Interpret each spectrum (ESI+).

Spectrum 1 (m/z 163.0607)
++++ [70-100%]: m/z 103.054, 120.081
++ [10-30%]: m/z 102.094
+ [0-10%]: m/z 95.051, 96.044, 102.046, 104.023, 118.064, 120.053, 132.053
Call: Best ion formula, uncertain: C7H7N4O+. Another ion of the same compound would help confirm this. Much of the strong signal is not assigned to this ion. Elutes at 0.5 min.

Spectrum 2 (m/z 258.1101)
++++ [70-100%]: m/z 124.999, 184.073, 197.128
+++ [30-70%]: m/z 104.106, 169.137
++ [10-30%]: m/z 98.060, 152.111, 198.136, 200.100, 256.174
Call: The ion is C8H21NO6P+. Elutes at 0.7 min.

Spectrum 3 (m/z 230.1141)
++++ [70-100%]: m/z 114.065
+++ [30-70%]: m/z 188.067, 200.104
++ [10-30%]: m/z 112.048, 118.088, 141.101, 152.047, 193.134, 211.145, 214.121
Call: Losses from the precursor: CH2O to 200.104, C3H6 to 188.067. Formula: undetermined. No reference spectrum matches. Elutes at 0.7 min.

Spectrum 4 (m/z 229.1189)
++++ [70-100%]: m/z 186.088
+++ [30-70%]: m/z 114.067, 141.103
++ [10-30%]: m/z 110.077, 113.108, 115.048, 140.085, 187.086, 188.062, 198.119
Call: Low-mass fragments fit 115.048 C4H7N2O2+, 113.108 C6H13N2+. Tentative formulas, best first: C10H17N2O4+, score 0.50. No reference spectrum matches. Elutes at 1.0 min.

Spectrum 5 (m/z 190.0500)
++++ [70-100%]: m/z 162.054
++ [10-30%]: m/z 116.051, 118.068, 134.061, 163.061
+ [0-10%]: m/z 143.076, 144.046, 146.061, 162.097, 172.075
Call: [M+H]+ of C10H7NO3, probably Kynurenic acid, O=C(O)c1cc(=O)c2ccccc2[nH]1. Class: Quinolines and derivatives. Confidence 0.77. Elutes at 1.2 min.
Structure candidates for C10H7NO3 [M+H]+, most likely first: 0.77 Kynurenic acid, O=C(O)c1cc(=O)c2ccccc2[nH]1; 0.05 8-hydroxy-2-quinolinecarboxylic acid, O=C(O)c1ccc2cccc(O)c2n1; 0.18 not listed
Peak formulas, by exact mass: 116.051 C8H6N+; 134.061 C8H8NO+; 144.046 C9H6NO+; 146.061 C9H8NO+; 162.054 C9H8NO2+

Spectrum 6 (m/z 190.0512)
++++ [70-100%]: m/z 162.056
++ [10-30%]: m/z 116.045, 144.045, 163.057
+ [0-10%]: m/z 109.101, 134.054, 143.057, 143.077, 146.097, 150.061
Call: The ion is C7H12NO3S+. This scan alone may not settle the call. Elutes at 1.2 min.

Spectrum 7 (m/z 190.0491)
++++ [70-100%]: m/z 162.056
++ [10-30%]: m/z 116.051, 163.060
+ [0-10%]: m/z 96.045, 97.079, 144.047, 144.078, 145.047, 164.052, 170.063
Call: Ion C10H8NO3+, likely [M+H]+ of C10H7NO3; structure open. This scan alone may not settle the call. Confidence 0.75. Elutes at 1.2 min.
Structure candidates for C10H7NO3 [M+H]+, most likely first: 0.11 Kynurenic acid, O=C(O)c1cc(=O)c2ccccc2[nH]1; 0.04 8-hydroxy-2-quinolinecarboxylic acid, O=C(O)c1ccc2cccc(O)c2n1; 0.85 not listed
Peak formulas, by exact mass: 116.051 C8H6N+; 162.056 C9H8NO2+

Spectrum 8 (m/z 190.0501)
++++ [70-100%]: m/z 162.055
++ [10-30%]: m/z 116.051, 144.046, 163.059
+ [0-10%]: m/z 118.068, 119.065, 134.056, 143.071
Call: Ion C10H8NO3+, likely [M+H]+ of C10H7NO3; structure open. This scan alone may not settle the call. Confidence 0.91. Elutes at 1.5 min.
Structure candidates for C10H7NO3 [M+H]+, most likely first: 0.25 Kynurenic acid, O=C(O)c1cc(=O)c2ccccc2[nH]1; 0.07 8-hydroxy-2-quinolinecarboxylic acid, O=C(O)c1ccc2cccc(O)c2n1; 0.68 not listed
Peak formulas, by exact mass: 116.051 C8H6N+; 144.046 C9H6NO+; 162.055 C9H8NO2+

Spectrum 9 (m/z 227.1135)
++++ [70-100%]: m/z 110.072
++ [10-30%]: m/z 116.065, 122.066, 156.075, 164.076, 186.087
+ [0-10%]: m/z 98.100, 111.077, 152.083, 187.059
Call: Tentatively Carnosine, NCCC(=O)NC(Cc1cnc[nH]1)C(=O)O or a related isomer (C9H14N4O3, [M+H]+). Class: Carboxylic acids and derivatives. Confidence 0.56. Elutes at 1.6 min.
Structure candidates for C9H14N4O3 [M+H]+, most likely first: 0.23 NCCC(=O)NC(Cc1ncc[nH]1)C(=O)O; 0.22 Carnosine, NCCC(=O)NC(Cc1cnc[nH]1)C(=O)O; 0.06 Alanylhistidine, CC(N)C(=O)NC(Cc1cnc[nH]1)C(=O)O; 0.49 not listed
Peak formulas, by exact mass: 110.072 C5H8N3+; 152.083 C7H10N3O+; 186.087 C7H12N3O3+

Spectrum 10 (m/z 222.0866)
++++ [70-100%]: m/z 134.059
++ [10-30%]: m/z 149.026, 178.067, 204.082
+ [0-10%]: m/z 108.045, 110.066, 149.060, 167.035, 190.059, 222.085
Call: Best ion formula, uncertain: C10H12N3O3+. The call may need more than this one scan. Confidence 0.59. Elutes at 1.6 min.
Peak formulas, by exact mass: 108.045 C6H6NO+; 134.059 C8H8NO+; 149.060 C9H9O2+; 190.059 C9H8N3O2+; 222.085 C10H12N3O3+ (precursor)

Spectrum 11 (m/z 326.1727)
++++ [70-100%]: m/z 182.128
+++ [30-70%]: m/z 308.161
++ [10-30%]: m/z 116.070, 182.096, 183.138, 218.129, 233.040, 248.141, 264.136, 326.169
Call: Losses from the precursor: H2O to 308.161. Low-mass fragments fit 116.070 C5H10NO2+. Tentative formulas, best first: C12H28N3O5S+, score 0.20; C15H24N3O5+, score 0.10. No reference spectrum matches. Elutes at 2.4 min.

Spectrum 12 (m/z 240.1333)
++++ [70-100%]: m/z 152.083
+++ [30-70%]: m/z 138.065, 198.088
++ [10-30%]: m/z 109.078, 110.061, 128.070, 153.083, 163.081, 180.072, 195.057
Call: Losses from the precursor: C3H6 to 198.088. Tentative formulas, best first: C11H18N3O3+, score 0.18. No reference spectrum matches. Elutes at 2.7 min.

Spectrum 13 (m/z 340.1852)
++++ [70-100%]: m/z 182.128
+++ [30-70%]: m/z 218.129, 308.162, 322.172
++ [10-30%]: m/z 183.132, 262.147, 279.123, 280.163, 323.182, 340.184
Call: Losses from the precursor: CH4O to 308.162, C2H4O2 to 280.163. Formula: undetermined. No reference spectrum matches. Elutes at 2.7 min.

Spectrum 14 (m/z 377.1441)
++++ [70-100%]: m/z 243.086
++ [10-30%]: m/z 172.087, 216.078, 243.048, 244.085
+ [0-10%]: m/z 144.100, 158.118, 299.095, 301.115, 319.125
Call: Tentatively Riboflavin, Cc1cc2nc3c(=O)[nH]c(=O)nc-3n(CC(O)C(O)C(O)CO)c2cc1C (C17H20N4O6, [M+H]+). Class: Pteridines and derivatives. Confidence 0.58. Elutes at 2.8 min.
Structure candidates for C17H20N4O6 [M+H]+, most likely first: 0.58 Riboflavin, Cc1cc2nc3c(=O)[nH]c(=O)nc-3n(CC(O)C(O)C(O)CO)c2cc1C; 0.11 Cc1ccc2c(nc3c(=O)[nH]c(=O)nc-3n2CC(O)C(O)C(O)CO)c1C; 0.04 Cc1cc2nc3[nH]c(=O)n(CC(O)C(O)C(O)CO)c(=O)c3nc2cc1C; 0.27 not listed
Peak formulas, by exact mass: 158.118 C8H16NO2+; 172.087 C10H10N3+; 244.085 C16H10N3+; 299.095 C11H15N4O6+; 319.125 C16H19N2O5+

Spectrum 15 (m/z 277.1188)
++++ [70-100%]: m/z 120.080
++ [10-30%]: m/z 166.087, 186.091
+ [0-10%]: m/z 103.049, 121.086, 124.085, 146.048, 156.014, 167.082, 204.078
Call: Best ion formula, uncertain: C14H17N2O4+. Confidence 0.66. Elutes at 2.8 min.
Structure candidates for C14H18N2O5 [M+H-H2O]+, most likely first: 0.30 Glutamylphenylalanine, NC(CCC(=O)NC(Cc1ccccc1)C(=O)O)C(=O)O; 0.70 not listed
Peak formulas, by exact mass: 103.049 C3H7N2O2+; 120.080 C8H10N+; 166.087 C9H12NO2+; 167.082 C8H11N2O2+; 186.091 C12H12NO+

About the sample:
Source given for the study: animalia
Acquired on: maXis
Preparation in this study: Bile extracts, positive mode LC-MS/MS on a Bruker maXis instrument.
Material: bile
Method: positive mode LC-MS/MS, maXis
Data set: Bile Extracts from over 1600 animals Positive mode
Keywords: Bile Acids, Animals, Bile Salts
